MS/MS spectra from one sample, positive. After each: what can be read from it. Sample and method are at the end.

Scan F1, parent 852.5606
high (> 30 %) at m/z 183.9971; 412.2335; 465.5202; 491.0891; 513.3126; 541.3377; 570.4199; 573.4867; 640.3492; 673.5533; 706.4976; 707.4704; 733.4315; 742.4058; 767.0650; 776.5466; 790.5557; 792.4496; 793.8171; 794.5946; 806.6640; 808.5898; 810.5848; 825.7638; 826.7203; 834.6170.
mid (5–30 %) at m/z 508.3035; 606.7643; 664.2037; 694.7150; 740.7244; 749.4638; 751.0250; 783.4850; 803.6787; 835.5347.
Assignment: Ion formula probably C43H83NO13P+. This ion alone may not settle the call. Retention time: 15.0 min.

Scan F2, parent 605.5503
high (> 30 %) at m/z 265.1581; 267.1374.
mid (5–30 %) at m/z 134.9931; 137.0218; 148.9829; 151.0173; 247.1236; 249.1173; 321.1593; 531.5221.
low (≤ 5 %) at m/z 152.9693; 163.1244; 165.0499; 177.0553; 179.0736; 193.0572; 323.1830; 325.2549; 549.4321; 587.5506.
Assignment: The ion is C39H73O4+. This scan alone may not settle the call. Retention time: 18.5 min.

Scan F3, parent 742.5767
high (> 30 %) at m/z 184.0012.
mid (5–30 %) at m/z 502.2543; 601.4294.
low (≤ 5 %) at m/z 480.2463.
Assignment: Tentatively the lipid PC O-34:3 (C42H80NO7P, [M+H]+). This scan alone may not settle the call. Retention time: 19.9 min.
Peak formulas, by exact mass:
- 184.0012 C3H7NO6P+

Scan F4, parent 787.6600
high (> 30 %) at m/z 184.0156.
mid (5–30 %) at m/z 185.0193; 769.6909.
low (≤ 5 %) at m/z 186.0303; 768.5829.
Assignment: Tentatively the lipid SM 40:2;O2 (C45H89N2O6P, [M+H]+). What was isolated is the M+2 isotope of that ion. Retention time: 22.6 min.

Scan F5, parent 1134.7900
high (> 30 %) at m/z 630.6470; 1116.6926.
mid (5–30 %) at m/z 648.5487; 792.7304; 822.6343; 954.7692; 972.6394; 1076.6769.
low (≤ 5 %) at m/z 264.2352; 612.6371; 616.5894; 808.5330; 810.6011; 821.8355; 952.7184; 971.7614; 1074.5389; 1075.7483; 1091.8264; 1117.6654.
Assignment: Ion formula probably C60H112NO18+. This scan alone may not settle the call. Retention time: 22.7 min.

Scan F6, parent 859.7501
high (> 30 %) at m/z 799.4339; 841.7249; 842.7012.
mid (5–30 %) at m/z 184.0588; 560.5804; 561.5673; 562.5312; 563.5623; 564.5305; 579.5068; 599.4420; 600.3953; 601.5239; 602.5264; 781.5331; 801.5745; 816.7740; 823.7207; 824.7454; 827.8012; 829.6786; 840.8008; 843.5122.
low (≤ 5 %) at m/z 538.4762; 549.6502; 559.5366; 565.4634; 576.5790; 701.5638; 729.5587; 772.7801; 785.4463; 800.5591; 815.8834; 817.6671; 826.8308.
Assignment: Ion formula probably C53H99N2O6+. This ion alone may not settle the call. Retention time: 26.5 min.

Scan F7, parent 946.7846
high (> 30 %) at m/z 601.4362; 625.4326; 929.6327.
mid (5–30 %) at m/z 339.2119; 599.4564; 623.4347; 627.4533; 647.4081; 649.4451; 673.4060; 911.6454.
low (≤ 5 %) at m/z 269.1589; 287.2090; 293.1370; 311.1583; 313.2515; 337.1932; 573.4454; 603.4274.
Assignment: Ion formula probably C61H104NO6+. Retention time: 26.8 min.
Peak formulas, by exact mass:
- 649.4451 C41H61O6+
- 625.4326 C38H59NO6+•
- 601.4362 C36H59NO6+•
- 599.4564 C37H61NO5+•
- 339.2119 C26H27+

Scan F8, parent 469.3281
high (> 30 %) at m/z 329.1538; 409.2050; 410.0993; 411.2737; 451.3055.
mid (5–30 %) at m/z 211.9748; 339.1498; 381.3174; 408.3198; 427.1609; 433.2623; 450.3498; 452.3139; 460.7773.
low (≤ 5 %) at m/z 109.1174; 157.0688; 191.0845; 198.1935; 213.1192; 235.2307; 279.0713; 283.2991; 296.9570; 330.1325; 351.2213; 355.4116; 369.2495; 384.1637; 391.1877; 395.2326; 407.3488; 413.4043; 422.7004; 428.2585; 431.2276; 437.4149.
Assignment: Ion formula probably C28H46NaO4+. This ion alone may not settle the call. Some main peaks are unassigned, so the spectrum may be mixed. Retention time: 30.0 min.

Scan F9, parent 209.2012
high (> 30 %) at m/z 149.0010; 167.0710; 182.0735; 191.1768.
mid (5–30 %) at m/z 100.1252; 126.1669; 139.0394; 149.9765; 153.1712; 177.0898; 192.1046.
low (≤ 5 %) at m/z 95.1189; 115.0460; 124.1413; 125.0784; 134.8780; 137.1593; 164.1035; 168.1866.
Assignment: No confident formula. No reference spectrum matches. Retention time: 31.4 min.

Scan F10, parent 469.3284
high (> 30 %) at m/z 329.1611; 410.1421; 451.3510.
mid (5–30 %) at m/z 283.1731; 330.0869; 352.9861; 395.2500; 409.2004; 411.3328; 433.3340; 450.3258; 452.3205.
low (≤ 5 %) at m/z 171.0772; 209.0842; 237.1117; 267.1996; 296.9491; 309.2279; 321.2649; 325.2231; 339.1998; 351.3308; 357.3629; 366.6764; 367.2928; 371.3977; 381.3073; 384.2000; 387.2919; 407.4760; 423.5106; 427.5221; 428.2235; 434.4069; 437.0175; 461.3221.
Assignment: Ion formula probably C28H46NaO4+. This ion alone may not settle the call. Retention time: 33.8 min.

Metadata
Organism or sample type: Homo sapiens
Acquired on: LTQ Velos ETD
Sample: clinical group: undiagnosed disease network participant (proband or relative); method: LC-MS/MS lipidomics, positive mode; material: blood plasma
Dataset: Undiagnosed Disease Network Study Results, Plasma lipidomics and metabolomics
